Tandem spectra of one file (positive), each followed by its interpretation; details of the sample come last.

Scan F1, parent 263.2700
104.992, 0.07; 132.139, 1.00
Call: Best ion formula, uncertain: C14H35N2O2+. Retention 32.4 min.
Fragment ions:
  132.139 = C7H18NO+ (loss of C7H17NO)

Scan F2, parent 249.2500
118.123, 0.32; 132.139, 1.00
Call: No formula scored well. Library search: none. Retention 33.8 min.

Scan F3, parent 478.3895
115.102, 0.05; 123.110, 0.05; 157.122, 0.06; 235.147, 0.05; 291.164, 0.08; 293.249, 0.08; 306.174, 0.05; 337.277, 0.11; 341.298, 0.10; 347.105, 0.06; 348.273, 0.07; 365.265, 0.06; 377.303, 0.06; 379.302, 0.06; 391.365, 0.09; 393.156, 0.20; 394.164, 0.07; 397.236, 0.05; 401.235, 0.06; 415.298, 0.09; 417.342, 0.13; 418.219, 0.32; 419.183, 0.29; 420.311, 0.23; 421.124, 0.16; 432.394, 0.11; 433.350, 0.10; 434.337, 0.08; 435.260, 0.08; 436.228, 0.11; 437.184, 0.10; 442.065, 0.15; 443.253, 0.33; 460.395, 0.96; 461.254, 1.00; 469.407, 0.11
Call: Best ion formula, uncertain: C29H52NO4+. This scan alone may not settle the call. Some main peaks are unassigned, so the spectrum may be mixed. Retention 33.0 min.

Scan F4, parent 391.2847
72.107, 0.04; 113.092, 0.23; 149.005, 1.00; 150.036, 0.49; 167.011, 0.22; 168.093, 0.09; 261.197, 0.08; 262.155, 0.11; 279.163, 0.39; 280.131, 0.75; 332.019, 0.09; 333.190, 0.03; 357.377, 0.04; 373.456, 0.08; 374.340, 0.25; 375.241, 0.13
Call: Best ion formula, uncertain: C24H39O4+. Some main peaks are unassigned, so the spectrum may be mixed. Retention 32.7 min.

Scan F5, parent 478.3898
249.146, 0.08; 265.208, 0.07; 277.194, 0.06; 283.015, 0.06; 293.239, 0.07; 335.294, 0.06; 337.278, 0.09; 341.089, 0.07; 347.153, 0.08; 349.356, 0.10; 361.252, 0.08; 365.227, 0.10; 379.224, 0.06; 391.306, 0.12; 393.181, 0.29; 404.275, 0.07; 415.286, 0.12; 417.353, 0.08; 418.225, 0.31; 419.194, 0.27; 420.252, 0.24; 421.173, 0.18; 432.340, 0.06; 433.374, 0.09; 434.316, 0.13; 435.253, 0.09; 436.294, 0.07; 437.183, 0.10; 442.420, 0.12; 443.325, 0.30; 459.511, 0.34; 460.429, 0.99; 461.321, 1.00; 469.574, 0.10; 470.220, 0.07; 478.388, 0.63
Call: Best ion formula, uncertain: C29H52NO4+. This scan alone may not settle the call. Some main peaks are unassigned, so the spectrum may be mixed. Retention 33.8 min.

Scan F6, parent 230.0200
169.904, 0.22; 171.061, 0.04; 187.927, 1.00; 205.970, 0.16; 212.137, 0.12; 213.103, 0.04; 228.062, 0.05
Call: Likely inorganic or metal-containing ion. This scan alone may not settle the call. Retention 32.6 min.

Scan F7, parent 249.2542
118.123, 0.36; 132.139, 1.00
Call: By mass alone: 132.139 C7H18NO+, 118.123 C6H16NO+. No formula scored well. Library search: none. Retention 32.7 min.

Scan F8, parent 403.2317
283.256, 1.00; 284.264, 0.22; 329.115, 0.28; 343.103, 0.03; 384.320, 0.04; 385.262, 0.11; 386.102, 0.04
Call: Best ion formula, uncertain: C20H35O8+. This scan alone may not settle the call. Some main peaks are unassigned, so the spectrum may be mixed. Retention 33.9 min.

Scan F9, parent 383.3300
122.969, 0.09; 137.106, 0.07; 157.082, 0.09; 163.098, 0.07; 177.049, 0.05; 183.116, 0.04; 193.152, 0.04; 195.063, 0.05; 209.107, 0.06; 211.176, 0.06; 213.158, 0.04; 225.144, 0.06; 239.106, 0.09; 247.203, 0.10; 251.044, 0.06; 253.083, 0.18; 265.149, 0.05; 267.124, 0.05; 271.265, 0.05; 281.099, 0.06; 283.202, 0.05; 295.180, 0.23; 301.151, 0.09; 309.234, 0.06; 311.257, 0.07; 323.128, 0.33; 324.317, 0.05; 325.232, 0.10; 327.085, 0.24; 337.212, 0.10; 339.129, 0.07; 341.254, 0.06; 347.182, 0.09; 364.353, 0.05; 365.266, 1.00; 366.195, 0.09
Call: Best ion formula, uncertain: C27H43O+. This scan alone may not settle the call. Some main peaks are unassigned, so the spectrum may be mixed. Retention 33.0 min.

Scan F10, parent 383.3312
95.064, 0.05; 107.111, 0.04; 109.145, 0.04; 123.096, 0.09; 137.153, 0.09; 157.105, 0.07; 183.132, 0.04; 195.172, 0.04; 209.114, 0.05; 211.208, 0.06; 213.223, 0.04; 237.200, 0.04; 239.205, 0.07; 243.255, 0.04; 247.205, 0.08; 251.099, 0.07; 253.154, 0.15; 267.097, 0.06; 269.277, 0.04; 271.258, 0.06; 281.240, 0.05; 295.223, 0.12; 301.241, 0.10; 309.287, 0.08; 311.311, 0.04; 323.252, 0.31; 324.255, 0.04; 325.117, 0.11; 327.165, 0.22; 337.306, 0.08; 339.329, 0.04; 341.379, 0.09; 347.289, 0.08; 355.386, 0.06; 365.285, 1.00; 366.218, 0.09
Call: Best ion formula, uncertain: C27H43O+. This scan alone may not settle the call. Retention 32.6 min.

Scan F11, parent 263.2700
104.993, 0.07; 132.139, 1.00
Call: Best ion formula, uncertain: C14H35N2O2+. Retention 33.6 min.
Fragment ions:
  132.139 = C7H18NO+ (loss of C7H17NO)

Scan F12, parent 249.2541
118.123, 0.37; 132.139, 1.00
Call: By mass alone: 132.139 C7H18NO+, 118.123 C6H16NO+. No formula scored well. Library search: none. Retention 33.4 min.

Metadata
Organism or sample type: Homo sapiens
MS platform: LTQ Velos ETD
Preparation in this study: Plasma extracted with MPLEx (chloroform/methanol 2:1); lipids analysed by UPLC CSH column, ESI positive mode, Velos-ETD Orbitrap with HCD/CID fragmentation.
Material: blood plasma
Method: LC-MS/MS lipidomics, positive mode
Title: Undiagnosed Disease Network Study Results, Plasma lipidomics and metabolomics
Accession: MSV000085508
